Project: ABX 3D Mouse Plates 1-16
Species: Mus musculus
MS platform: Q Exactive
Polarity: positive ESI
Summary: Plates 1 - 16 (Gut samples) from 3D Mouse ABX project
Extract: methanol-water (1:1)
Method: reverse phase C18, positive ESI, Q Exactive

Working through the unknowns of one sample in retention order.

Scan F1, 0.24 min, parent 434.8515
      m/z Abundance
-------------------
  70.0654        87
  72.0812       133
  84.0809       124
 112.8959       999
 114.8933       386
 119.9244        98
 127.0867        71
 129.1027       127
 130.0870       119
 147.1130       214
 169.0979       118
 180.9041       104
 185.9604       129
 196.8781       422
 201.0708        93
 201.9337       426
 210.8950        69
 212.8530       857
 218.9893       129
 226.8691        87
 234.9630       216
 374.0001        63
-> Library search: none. No confident formula. Fragments with one fitting formula: 147.1130 C6H15N2O2+, 130.0870 C6H12NO2+, 129.1027 C6H13N2O+, 127.0867 C6H11N2O+, 84.0809 C5H10N+, 72.0812 C4H10N+, 70.0654 C4H8N+.

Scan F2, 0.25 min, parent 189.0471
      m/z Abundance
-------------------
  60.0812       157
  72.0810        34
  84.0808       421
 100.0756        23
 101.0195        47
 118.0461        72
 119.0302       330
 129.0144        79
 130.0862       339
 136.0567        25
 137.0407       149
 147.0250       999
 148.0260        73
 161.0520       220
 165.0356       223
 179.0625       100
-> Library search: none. No confident formula. Neutral losses: CO to 161.0520.

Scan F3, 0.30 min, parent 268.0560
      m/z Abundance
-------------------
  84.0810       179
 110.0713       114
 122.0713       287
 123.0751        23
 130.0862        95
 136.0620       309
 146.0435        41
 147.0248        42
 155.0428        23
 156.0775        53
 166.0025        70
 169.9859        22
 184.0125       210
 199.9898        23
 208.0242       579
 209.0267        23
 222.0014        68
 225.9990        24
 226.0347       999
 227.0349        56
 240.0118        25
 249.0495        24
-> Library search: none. No confident formula. Fragments with one fitting formula: 136.0620 C5H6N5+, 122.0713 C6H8N3+, 110.0713 C5H8N3+.
